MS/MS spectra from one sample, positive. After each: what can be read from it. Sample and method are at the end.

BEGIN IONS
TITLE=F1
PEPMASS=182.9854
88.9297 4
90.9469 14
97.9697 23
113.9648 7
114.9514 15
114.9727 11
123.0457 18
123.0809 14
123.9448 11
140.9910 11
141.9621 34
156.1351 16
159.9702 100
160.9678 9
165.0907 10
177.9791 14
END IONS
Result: Reads as inorganic or metal-containing ion. It comes off at 0.9 min.

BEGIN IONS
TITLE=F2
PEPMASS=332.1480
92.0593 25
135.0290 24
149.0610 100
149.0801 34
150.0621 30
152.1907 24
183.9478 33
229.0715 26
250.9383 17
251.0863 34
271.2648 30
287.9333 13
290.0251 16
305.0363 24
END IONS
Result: Best ion formula, uncertain: C18H22NO5+. A better scan would help confirm this. Some main peaks are unassigned, so the spectrum may be mixed. It comes off at 0.9 min.

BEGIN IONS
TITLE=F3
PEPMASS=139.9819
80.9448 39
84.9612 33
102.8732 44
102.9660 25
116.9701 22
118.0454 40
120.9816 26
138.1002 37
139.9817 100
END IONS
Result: Reads as inorganic or metal-containing ion. It comes off at 1.0 min.

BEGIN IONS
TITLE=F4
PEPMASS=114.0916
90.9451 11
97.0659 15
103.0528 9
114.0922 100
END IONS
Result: Composition C6H12NO+; not identified further. It comes off at 1.0 min.

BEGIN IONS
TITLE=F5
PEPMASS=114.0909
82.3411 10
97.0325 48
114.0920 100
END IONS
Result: Best ion formula, uncertain: C6H12NO+. A better scan would help confirm this. It comes off at 1.0 min.

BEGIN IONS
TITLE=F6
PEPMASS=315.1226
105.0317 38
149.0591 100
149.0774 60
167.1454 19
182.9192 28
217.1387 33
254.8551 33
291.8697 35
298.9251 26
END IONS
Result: [M+H]+ of C18H18O5; best candidate, uncertain: Diethylene glycol dibenzoate, O=C(OCCOCCOC(=O)c1ccccc1)c1ccccc1. Some main peaks are unassigned, so the spectrum may be mixed. It comes off at 1.1 min.

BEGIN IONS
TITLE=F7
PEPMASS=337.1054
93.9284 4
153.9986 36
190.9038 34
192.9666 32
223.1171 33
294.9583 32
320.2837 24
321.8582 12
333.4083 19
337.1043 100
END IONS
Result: Best ion formula, uncertain: C18H18NaO5+. Another ion of the same compound would help confirm this. Some main peaks are unassigned, so the spectrum may be mixed. It comes off at 1.4 min.

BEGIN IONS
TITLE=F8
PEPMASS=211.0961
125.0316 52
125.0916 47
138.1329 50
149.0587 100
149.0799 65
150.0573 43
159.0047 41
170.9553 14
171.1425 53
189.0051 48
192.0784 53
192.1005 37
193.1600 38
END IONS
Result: Best ion formula, uncertain: C11H15O4+. A better scan would help confirm this. Some main peaks are unassigned, so the spectrum may be mixed. It comes off at 1.4 min.

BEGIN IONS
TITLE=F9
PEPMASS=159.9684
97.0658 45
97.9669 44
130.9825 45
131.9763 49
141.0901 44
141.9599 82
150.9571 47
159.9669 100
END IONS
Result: Reads as inorganic or metal-containing ion. It comes off at 1.5 min.

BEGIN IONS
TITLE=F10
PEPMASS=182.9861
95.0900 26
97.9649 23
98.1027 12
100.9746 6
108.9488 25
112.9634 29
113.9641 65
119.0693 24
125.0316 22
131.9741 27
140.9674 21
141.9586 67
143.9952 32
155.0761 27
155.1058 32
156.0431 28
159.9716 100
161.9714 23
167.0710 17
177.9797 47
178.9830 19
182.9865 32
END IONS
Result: Reads as inorganic or metal-containing ion. It comes off at 1.5 min.

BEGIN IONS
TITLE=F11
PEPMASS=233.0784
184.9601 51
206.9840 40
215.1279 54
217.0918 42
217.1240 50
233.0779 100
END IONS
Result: Best ion formula, uncertain: C11H14NaO4+. Another ion of the same compound would help confirm this. Some main peaks are unassigned, so the spectrum may be mixed. It comes off at 1.6 min.

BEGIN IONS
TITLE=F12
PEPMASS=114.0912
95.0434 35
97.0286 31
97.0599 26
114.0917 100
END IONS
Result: Composition C6H12NO+; not identified further. A better scan would help confirm this. It comes off at 1.6 min.

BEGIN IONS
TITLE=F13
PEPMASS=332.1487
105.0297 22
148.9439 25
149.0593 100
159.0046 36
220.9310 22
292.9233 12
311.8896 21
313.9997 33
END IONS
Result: Best ion formula, uncertain: C18H22NO5+. A better scan would help confirm this. Some main peaks are unassigned, so the spectrum may be mixed. It comes off at 1.7 min.

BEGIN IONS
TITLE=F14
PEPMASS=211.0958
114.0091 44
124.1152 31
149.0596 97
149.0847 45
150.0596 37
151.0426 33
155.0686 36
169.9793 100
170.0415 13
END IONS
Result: Best ion formula, uncertain: C11H15O4+. A better scan would help confirm this. It comes off at 1.8 min.

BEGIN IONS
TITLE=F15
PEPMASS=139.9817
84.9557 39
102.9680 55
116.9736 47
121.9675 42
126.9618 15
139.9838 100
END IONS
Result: Reads as inorganic or metal-containing ion. It comes off at 1.8 min.

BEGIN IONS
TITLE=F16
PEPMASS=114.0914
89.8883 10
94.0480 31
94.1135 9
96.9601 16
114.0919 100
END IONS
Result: Best ion formula, uncertain: C6H12NO+. It comes off at 2.1 min.

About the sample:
Species: Homo sapiens
MS platform: maXis
Run details: clinical group: healthy; material: skin swab; method: C18 reverse phase, ESI positive, maXis; extract: ethanol-water (1:1)
Dataset: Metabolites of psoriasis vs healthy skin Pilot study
